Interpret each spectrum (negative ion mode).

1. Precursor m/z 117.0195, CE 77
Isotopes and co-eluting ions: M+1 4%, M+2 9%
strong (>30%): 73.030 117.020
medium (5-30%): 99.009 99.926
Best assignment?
Tentatively Succinic acid, O=C(O)CCC(=O)O (C4H6O4, [M-H]-). Eluted at 729 s.
Structure candidates for C4H6O4 [M-H]-, most likely first: Succinic acid, O=C(O)CCC(=O)O, p=60%; not listed, p=40%
Peaks: 73.030 = C3H5O2- (loss of CO2); 99.009 = C4H3O3- (loss of H2O); 117.020 = C4H5O4- precursor

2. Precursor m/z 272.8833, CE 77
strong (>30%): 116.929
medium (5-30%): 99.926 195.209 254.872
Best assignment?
Reads as inorganic or metal-containing ion. A better scan would help confirm this. Eluted at 729 s.

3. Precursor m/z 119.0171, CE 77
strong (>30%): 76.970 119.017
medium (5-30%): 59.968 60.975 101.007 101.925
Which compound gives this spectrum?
Tentative composition C4H7O2S-. Eluted at 729 s.
Peaks: 60.975 = CHOS- (loss of C3H6O); 76.970 = CHO2S- (loss of C3H6); 101.007 = C4H5OS- (loss of H2O); 119.017 = C4H7O2S- precursor

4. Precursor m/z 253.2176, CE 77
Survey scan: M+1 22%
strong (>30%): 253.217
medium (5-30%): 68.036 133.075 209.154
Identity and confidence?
Likely formula C16H30O2 ([M-H]-, ion C16H29O2-). Eluted at 729 s.

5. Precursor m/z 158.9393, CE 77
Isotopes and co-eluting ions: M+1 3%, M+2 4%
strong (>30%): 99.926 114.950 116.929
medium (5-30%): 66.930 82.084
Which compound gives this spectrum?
Reads as metal adduct ion. Eluted at 729 s.

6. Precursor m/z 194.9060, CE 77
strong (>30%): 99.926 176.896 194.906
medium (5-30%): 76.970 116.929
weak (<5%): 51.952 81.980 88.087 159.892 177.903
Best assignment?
Reads as inorganic or metal-containing ion. Eluted at 730 s.

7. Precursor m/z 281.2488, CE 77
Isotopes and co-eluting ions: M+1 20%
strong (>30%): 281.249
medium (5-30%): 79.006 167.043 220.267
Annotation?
Composition C18H33O2-; not identified further. Eluted at 731 s.

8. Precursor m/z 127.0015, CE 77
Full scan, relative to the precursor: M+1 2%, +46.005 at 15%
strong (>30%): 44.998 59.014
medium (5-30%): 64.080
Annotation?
Probably not a sample metabolite as such: salt cluster ion, C3H4O4Na-. A better scan would help confirm this. Eluted at 732 s.

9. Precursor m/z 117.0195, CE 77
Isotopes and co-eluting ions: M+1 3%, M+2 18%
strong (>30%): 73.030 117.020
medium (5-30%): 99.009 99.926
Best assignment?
Tentatively Succinic acid, O=C(O)CCC(=O)O (C4H6O4, [M-H]-). Eluted at 732 s.
Structure candidates for C4H6O4 [M-H]-, most likely first: Succinic acid, O=C(O)CCC(=O)O, p=60%; not listed, p=40%
Peaks: 73.030 = C3H5O2- (loss of CO2); 99.009 = C4H3O3- (loss of H2O); 117.020 = C4H5O4- precursor

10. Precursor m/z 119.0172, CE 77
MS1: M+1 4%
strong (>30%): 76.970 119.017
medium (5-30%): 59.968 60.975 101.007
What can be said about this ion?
Tentative composition C4H7O2S-. Eluted at 732 s.
Peaks: 60.975 = CHOS- (loss of C3H6O); 76.970 = CHO2S- (loss of C3H6); 101.007 = C4H5OS- (loss of H2O); 119.017 = C4H7O2S- precursor

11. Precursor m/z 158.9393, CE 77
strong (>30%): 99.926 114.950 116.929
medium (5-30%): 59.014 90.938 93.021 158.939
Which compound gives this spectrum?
Reads as inorganic or metal-containing ion. Eluted at 733 s.

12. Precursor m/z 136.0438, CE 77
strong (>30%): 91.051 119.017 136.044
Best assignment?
Tentative composition C4H10NO2S-. Eluted at 734 s.

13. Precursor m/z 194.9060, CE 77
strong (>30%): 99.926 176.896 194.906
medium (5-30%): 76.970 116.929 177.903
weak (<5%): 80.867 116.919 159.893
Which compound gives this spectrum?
Reads as inorganic or metal-containing ion. Eluted at 734 s.

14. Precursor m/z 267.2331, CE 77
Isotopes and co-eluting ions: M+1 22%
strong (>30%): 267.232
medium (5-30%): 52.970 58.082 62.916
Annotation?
Tentative composition C17H31O2-. Eluted at 735 s.

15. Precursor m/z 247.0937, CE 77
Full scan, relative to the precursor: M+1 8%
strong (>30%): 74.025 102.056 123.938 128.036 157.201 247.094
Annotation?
Likely formula C9H16N2O6 ([M-H]-, ion C9H15N2O6-). Eluted at 735 s.
Structure candidates for C9H16N2O6 [M-H]-, most likely first: gamma-glutamylthreonine, CC(O)C(NC(=O)CCC(N)C(=O)O)C(=O)O, p=30%; 2-[(4-amino-3-hydroxybutanoyl)amino]pentanedioic acid, NCC(O)CC(=O)NC(CCC(=O)O)C(=O)O, p=25%; CC(COC(=O)CN)(COC(=O)CN)C(=O)O, p=4%; not listed, p=41%
Peaks: 74.025 = C2H4NO2- (loss of C7H11NO4); 102.056 = C4H8NO2- (loss of C5H7NO4); 128.036 = C5H6NO3- (loss of C4H9NO3); 247.094 = C9H15N2O6- precursor

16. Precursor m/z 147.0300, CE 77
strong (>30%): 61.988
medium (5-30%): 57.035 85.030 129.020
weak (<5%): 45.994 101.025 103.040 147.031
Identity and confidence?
Composition C5H7O5-; not identified further. Some main peaks are unassigned, so the spectrum may be mixed. The spectrum may be mixed. Eluted at 736 s.

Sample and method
Organism: Escherichia coli
Mass spectrometer: Thermo Orbitrap Exploris 240
Material: bacterial cell pellet
Time: 0 h
Strain: clinical isolate
Dose: 4x MIC
Dataset: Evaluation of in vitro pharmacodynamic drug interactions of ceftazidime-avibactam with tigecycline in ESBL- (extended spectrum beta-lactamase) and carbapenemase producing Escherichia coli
